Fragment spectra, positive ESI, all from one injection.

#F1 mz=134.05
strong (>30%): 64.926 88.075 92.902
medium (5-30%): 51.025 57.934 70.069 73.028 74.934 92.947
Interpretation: Likely inorganic or metal-containing ion. Retention 9.5 min.

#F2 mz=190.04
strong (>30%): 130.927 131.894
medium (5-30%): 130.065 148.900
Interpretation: Likely inorganic or metal-containing ion. A better scan would help confirm this. Retention 9.5 min.

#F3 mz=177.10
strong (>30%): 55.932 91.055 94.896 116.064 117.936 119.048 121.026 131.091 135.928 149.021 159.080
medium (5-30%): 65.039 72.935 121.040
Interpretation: Likely inorganic or metal-containing ion. A better scan would help confirm this. Retention 9.4 min.

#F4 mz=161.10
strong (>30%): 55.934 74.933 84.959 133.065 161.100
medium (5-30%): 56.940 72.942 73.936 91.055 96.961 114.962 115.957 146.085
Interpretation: Likely inorganic or metal-containing ion. A better scan would help confirm this. Retention 9.5 min.

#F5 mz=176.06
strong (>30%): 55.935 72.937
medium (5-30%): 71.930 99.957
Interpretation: Likely inorganic or metal-containing ion. A better scan would help confirm this. Retention 9.5 min.

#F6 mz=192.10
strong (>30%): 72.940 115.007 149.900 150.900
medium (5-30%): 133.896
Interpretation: Likely inorganic or metal-containing ion. A better scan would help confirm this. The spectrum may be mixed. Retention 9.5 min.

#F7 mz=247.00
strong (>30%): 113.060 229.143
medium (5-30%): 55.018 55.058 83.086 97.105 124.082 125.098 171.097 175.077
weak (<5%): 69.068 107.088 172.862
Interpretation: Small ions: 55.018 C3H3O+. No confident formula. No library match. Retention 9.4 min.

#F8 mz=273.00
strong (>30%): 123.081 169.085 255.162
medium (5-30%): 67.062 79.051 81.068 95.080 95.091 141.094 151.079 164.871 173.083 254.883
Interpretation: Likely inorganic or metal-containing ion. A better scan would help confirm this. Retention 9.5 min.

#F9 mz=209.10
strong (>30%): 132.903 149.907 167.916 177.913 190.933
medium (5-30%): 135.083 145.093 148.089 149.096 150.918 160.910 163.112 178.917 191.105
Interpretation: Likely inorganic or metal-containing ion. Retention 9.5 min.

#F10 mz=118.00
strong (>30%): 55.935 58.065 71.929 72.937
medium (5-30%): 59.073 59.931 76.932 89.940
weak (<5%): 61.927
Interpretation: Likely inorganic or metal-containing ion. Retention 9.4 min.

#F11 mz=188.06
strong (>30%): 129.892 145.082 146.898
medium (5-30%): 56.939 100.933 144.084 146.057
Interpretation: Likely inorganic or metal-containing ion. A better scan would help confirm this. Retention 9.5 min.

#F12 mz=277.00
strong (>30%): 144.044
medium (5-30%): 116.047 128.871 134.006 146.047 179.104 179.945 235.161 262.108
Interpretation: Likely inorganic or metal-containing ion. A better scan would help confirm this. Retention 9.4 min.

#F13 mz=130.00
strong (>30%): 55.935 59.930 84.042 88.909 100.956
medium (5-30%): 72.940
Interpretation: Likely inorganic or metal-containing ion. Retention 9.5 min.

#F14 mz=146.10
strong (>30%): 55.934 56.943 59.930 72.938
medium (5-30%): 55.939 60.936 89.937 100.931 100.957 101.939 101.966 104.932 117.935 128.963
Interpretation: Likely inorganic or metal-containing ion. Retention 9.5 min.

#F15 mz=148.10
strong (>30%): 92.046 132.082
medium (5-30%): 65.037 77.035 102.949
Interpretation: Likely inorganic or metal-containing ion. A better scan would help confirm this. Retention 9.5 min.

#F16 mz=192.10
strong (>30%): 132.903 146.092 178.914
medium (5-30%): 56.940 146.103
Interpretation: Likely inorganic or metal-containing ion. A better scan would help confirm this. Retention 9.5 min.

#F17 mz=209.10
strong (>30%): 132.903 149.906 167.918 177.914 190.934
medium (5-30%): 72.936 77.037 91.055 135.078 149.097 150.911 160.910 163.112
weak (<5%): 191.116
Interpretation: Likely inorganic or metal-containing ion. Retention 9.4 min.

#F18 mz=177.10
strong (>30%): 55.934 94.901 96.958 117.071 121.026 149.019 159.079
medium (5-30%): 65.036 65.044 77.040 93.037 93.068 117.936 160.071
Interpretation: Likely inorganic or metal-containing ion. A better scan would help confirm this. Retention 9.5 min.

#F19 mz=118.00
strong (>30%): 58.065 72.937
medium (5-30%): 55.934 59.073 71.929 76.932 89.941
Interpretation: Likely inorganic or metal-containing ion. Retention 9.5 min.

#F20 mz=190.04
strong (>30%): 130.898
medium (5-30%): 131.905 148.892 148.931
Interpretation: Likely inorganic or metal-containing ion. A better scan would help confirm this. Retention 9.5 min.

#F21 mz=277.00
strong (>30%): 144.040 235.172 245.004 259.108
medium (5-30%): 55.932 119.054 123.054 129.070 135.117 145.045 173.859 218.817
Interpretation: Likely inorganic or metal-containing ion. A better scan would help confirm this. Retention 9.5 min.

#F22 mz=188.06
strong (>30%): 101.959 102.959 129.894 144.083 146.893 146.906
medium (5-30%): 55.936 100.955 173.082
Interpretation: Likely inorganic or metal-containing ion. Retention 9.5 min.

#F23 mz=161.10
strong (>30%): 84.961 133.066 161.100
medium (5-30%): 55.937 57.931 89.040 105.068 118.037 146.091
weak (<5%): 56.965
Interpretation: Likely inorganic or metal-containing ion. A better scan would help confirm this. Retention 9.4 min.

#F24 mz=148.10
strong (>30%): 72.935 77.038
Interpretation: Likely inorganic or metal-containing ion. A better scan would help confirm this. Retention 9.5 min.

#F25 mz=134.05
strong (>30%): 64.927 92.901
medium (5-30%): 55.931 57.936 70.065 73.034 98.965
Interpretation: Likely inorganic or metal-containing ion. A better scan would help confirm this. Retention 9.5 min.

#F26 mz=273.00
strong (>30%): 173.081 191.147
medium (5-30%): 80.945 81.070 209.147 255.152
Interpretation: Likely inorganic or metal-containing ion. A better scan would help confirm this. Retention 9.5 min.

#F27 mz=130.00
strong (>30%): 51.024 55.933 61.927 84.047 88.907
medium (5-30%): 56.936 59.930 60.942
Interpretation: Likely inorganic or metal-containing ion. Retention 9.4 min.

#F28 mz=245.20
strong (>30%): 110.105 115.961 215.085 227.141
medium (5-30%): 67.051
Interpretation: Likely inorganic or metal-containing ion. A better scan would help confirm this. Retention 9.4 min.

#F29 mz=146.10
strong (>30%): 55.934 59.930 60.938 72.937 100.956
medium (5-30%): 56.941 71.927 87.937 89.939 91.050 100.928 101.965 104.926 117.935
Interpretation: Likely inorganic or metal-containing ion. Retention 9.4 min.

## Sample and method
Organism or sample type: Mus musculus
MS platform: ABI Sciex 5600 TripleTOF
This injection: material: serum; genotype: Ahr heterozygous (Ahr+/-); treatment: none (chow diet)
Study: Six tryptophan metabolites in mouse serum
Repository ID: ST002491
